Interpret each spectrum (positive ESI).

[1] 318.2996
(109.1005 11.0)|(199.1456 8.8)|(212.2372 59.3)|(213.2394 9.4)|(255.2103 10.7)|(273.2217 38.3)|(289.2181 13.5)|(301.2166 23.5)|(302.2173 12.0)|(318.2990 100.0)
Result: Best ion formula, uncertain: C18H40NO3+. Observed at 4.8 min.

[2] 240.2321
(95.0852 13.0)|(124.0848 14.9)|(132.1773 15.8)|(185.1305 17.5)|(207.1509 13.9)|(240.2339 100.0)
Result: The ion is C15H30NO+. May be an in-source fragment. Observed at 4.7 min.

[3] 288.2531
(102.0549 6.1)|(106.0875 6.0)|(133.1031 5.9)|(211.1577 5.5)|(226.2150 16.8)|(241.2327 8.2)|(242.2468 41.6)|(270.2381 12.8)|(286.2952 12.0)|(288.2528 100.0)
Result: Ion C16H34NO3+, likely [M+H]+ of C16H33NO3; structure open. (p = 0.83). Observed at 4.7 min.
Peaks:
288.2528 C16H34NO3+ precursor
242.2468 C15H32NO+
226.2150 C14H28NO+
106.0875 C4H12NO2+
102.0549 C4H8NO2+

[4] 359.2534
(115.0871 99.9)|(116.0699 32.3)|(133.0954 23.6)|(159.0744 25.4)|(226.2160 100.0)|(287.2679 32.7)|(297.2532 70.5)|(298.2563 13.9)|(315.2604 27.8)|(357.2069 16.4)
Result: Ion C18H35N2O5+, likely [M+H]+ of C18H34N2O5; structure open. Likely class: Carboxylic acids and derivatives. (p = 0.89). Observed at 4.7 min.
Peaks:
315.2604 C17H35N2O3+
297.2532 C17H33N2O2+
287.2679 C16H35N2O2+
226.2160 C14H28NO+
159.0744 C6H11N2O3+
133.0954 C5H13N2O2+
116.0699 C5H10NO2+
115.0871 C5H11N2O+

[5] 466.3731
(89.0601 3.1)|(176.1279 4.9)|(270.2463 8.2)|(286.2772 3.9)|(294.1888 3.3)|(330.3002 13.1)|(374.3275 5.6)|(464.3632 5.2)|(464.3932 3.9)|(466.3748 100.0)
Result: Best ion formula, uncertain: C24H52NO7+. The call may need more than this one scan. (p = 0.57). Observed at 4.8 min.
Peaks:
466.3748 C24H52NO7+ precursor
374.3275 C21H44NO4+
330.3002 C19H40NO3+
294.1888 C13H28NO6+
176.1279 C8H18NO3+

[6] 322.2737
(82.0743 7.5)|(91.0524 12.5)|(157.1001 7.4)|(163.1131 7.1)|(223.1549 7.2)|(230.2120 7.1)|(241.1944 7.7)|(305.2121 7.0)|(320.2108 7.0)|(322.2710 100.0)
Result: Best ion formula, uncertain: C20H36NO2+. Observed at 4.7 min.

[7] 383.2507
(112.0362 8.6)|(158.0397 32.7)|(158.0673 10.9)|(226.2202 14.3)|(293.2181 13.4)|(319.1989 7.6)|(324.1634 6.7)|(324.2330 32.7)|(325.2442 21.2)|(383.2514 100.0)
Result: No confident match or formula. Observed at 4.9 min.

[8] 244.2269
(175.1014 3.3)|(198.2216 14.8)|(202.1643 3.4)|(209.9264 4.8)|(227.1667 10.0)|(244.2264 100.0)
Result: Ion C14H30NO2+, likely [M+H]+ of C14H29NO2; structure open. Observed at 4.7 min.

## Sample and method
Organism: Homo sapiens
Acquired on: maXis
Preparation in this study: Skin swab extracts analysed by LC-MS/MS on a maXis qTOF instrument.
Material: skin swab extract
Study: skin swabs
MassIVE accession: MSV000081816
